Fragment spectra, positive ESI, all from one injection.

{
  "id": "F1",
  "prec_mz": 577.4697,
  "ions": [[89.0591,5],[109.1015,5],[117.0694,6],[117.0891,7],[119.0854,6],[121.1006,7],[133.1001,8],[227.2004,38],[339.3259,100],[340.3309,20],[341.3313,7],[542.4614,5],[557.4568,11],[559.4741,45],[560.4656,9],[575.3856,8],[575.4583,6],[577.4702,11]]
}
Ion formula probably C32H65O8+. This scan alone may not settle the call. Confidence 0.73. Elutes at 8.6 min.
Peak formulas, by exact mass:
  109.1015 C8H13+
  117.0694 C9H9+
  119.0854 C9H11+
  121.1006 C9H13+
  133.1001 C10H13+
  227.2004 C14H27O2+
  339.3259 C22H43O2+
  577.4702 C32H65O8+ precursor

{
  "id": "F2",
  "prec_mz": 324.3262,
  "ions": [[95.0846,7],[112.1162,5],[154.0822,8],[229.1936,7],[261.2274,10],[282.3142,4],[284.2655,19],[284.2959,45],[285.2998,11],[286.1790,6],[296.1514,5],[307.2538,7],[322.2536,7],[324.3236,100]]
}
Ion formula probably C21H42NO+. This scan alone may not settle the call. Elutes at 8.4 min.

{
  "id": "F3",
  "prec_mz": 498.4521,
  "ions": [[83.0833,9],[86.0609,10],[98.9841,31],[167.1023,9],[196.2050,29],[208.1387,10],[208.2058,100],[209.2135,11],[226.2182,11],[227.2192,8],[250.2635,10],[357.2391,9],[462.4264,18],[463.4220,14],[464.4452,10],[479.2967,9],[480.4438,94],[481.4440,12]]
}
The ion is C30H60NO4+. Elutes at 8.5 min.

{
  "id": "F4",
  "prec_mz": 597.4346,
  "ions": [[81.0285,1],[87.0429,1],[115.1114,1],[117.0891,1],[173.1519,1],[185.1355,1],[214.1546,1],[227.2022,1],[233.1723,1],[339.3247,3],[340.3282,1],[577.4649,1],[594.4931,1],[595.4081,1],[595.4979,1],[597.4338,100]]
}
Ion formula probably C32H62NaO8+. Another ion of the same compound would help confirm this. Elutes at 8.7 min.

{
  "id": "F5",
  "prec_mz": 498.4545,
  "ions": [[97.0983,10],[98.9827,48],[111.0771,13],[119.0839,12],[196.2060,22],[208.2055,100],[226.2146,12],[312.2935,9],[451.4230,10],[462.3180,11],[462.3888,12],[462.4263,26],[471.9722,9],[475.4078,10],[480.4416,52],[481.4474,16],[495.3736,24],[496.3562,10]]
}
The ion is C30H60NO4+. This scan alone may not settle the call. Elutes at 8.4 min.

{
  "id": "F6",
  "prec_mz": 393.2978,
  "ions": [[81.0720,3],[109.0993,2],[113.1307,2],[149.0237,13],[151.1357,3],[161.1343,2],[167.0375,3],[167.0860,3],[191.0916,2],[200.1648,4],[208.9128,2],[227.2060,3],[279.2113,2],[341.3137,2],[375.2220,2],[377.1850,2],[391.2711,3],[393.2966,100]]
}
Ion formula probably C24H41O4+. This scan alone may not settle the call. Elutes at 8.3 min.

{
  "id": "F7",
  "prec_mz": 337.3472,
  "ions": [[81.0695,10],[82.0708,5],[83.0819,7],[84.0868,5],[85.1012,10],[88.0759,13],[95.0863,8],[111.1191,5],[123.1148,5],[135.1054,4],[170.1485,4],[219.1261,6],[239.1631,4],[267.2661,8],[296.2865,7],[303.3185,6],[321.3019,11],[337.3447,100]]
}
Ion formula probably C23H45O+. This scan alone may not settle the call. Elutes at 8.6 min.

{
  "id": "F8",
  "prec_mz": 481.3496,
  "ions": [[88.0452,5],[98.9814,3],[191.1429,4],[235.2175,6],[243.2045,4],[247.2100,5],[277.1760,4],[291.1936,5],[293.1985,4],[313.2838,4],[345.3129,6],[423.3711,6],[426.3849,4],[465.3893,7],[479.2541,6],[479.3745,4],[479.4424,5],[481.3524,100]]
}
Ion formula probably C26H50NaO6+. Another ion of the same compound would help confirm this. Elutes at 8.4 min.

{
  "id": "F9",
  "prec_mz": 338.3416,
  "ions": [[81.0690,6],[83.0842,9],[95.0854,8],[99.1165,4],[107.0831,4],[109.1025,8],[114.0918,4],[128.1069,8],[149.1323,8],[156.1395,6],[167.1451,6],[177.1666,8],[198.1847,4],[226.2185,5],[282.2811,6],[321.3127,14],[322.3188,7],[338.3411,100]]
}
A weak lead: FA 22:1 amide, C22H43NO, [M+H]+. Elutes at 8.4 min.

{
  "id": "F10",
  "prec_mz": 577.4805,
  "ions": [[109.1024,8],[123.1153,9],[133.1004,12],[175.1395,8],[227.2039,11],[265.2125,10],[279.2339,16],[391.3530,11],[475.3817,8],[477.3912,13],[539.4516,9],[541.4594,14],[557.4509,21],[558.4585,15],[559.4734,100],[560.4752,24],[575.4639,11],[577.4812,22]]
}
Ion formula probably C36H65O5+. Confidence 0.77. Elutes at 8.6 min.
Peak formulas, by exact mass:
  133.1004 C10H13+
  477.3912 C30H53O4+
  541.4594 C36H61O3+
  559.4734 C36H63O4+
  577.4812 C36H65O5+ precursor

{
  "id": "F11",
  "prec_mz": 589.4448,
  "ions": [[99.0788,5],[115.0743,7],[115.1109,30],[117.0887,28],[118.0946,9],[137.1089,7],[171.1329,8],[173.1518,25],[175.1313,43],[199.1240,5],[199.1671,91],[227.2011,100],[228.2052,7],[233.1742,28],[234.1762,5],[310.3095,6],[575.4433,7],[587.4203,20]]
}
Ion formula probably C36H61O6+. This scan alone may not settle the call. Elutes at 8.7 min.

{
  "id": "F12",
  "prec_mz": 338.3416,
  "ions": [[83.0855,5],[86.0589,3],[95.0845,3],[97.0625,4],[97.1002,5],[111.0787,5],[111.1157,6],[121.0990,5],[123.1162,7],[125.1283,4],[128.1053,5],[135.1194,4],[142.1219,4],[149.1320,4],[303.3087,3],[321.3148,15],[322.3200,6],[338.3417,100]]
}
Probably FA 22:1 amide, C22H43NO, as [M+H]+. Confidence 0.75. Elutes at 8.3 min.
Peak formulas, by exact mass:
  83.0855 C6H11+
  86.0589 C4H8NO+
  95.0845 C7H11+
  97.1002 C7H13+
  111.1157 C8H15+
  123.1162 C9H15+
  142.1219 C8H16NO+
  149.1320 C11H17+
  321.3148 C22H41O+
  338.3417 C22H44NO+ precursor

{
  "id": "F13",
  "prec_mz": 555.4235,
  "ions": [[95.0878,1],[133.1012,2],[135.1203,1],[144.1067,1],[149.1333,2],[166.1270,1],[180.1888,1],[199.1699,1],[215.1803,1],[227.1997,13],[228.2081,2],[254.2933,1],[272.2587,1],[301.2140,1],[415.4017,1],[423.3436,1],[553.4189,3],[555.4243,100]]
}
Ion formula probably C30H60NaO7+. This scan alone may not settle the call. Confidence 0.73. Elutes at 8.6 min.
Peak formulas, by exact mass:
  133.1012 C10H13+
  199.1699 C12H23O2+
  215.1803 C16H23+
  227.1997 C14H27O2+
  423.3436 C24H48NaO4+
  555.4243 C30H60NaO7+ precursor

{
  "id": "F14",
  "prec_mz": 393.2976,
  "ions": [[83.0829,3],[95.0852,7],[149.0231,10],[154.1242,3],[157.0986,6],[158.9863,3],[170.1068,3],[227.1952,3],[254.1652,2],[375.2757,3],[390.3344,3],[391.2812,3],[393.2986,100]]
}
Ion formula probably C22H42NaO4+. This scan alone may not settle the call. Elutes at 8.3 min.

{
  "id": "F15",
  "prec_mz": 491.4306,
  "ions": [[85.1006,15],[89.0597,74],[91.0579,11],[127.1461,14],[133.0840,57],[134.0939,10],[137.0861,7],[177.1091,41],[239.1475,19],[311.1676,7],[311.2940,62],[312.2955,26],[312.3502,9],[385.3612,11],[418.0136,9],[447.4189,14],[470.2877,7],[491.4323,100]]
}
Ion C28H59O6+, likely [M+H]+ of C28H58O6; structure open. Much of the strong signal is not assigned to this ion. Elutes at 8.5 min.

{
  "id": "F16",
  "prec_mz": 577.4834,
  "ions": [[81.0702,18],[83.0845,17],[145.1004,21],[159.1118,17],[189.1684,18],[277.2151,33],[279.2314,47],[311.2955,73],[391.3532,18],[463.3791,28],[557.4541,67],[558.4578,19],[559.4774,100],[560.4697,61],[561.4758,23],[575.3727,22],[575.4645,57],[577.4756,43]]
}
Ion formula probably C36H65O5+. Elutes at 8.5 min.

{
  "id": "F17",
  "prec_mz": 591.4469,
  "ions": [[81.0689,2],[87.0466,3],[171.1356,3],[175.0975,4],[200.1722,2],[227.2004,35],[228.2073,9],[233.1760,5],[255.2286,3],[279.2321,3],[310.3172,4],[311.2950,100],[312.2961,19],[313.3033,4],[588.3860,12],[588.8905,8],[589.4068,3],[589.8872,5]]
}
Ion C32H63O9+, likely [M+H]+ of C32H62O9; structure open. This scan alone may not settle the call. Confidence 0.88. Elutes at 8.6 min.
Candidates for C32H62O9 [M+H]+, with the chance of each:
  0.43 CCCCCCCCCCCCCCCCCC(=O)OCCOCCOCCOCCOCCOCCC(=O)OC
  0.08 CCCCCCCCCCCCCCCCCC(=O)OCCOCCOCCOCCOCCOCCOC(C)=O
  0.49 none of these
Peak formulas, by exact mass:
  227.2004 C14H27O2+
  311.2950 C20H39O2+

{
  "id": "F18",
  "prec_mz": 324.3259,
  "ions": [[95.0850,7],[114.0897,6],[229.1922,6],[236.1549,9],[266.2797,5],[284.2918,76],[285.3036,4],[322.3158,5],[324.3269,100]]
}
Ion formula probably C21H42NO+. This scan alone may not settle the call. Elutes at 8.4 min.

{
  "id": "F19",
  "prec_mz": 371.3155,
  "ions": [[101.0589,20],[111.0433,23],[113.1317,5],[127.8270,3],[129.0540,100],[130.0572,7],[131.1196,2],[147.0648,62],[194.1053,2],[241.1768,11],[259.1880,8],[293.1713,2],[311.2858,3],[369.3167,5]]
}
[M+H]+ of C22H42O4, probably Di(2-ethylhexyl) adipate, CCCCC(CC)COC(=O)CCCCC(=O)OCC(CC)CCCC. Likely class: Fatty Acyls. Confidence 0.71. Elutes at 8.3 min.
Candidates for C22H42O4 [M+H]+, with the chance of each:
  0.71 Di(2-ethylhexyl) adipate, CCCCC(CC)COC(=O)CCCCC(=O)OCC(CC)CCCC
  0.05 bis(2,2,4-trimethylpentyl) hexanedioate, CC(C)CC(C)(C)COC(=O)CCCCC(=O)OCC(C)(C)CC(C)C
  0.04 Dioctyl adipate, CCCCCCCCOC(=O)CCCCC(=O)OCCCCCCCC
  0.20 none of these
Peak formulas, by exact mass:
  101.0589 C5H9O2+
  111.0433 C6H7O2+
  113.1317 C8H17+ (*CC(CC)CCCC)
  129.0540 C6H9O3+
  147.0648 C6H11O4+

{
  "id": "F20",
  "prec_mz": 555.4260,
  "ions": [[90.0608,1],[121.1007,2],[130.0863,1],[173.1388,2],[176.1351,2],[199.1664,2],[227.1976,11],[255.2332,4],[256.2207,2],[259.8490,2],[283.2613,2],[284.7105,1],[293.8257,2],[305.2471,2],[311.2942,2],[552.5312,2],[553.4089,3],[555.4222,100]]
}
Ion formula probably C30H60NaO7+. This scan alone may not settle the call. Elutes at 8.7 min.

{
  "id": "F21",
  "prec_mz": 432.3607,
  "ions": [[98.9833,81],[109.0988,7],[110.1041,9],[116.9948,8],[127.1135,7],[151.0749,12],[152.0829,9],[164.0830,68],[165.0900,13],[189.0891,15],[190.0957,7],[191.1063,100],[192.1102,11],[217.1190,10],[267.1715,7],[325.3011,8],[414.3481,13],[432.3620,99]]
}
Mass differences fit H2O to 414.3481. No confident formula. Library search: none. Elutes at 8.4 min.

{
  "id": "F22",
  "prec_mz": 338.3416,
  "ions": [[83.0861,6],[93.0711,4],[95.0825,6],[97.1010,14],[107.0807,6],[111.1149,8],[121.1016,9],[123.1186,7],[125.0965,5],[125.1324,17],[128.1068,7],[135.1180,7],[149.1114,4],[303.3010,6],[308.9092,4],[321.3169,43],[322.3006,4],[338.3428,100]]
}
The ion is C22H44NO+. Elutes at 8.3 min.

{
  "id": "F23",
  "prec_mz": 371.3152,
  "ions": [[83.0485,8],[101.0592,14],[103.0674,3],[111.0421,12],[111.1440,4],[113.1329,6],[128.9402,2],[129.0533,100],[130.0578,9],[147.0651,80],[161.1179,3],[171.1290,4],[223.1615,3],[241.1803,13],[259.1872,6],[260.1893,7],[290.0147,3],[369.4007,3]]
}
The ion is C22H43O4+. This scan alone may not settle the call. Elutes at 8.4 min.

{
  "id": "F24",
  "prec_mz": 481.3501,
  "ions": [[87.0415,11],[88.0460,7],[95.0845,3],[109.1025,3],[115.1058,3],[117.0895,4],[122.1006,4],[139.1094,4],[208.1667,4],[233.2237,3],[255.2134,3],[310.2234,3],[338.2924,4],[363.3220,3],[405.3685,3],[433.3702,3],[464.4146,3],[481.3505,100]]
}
The ion is C26H50NaO6+. Another ion of the same compound would help confirm this. Elutes at 8.4 min.

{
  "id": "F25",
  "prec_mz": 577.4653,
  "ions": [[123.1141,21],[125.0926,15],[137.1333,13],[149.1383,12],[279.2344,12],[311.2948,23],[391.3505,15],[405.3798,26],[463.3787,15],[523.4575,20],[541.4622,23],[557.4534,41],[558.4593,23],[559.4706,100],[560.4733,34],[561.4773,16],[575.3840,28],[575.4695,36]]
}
Ion formula probably C32H65O8+. This scan alone may not settle the call. Much of the strong signal is not assigned to this ion. Elutes at 8.5 min.

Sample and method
Organism: Homo sapiens
MS platform: maXis impact HD
Method: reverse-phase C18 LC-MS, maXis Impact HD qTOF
Material: stool (fecal swab)
Extract: 90% ethanol-water
Project: American Gut Phase 1 - Metabolomics
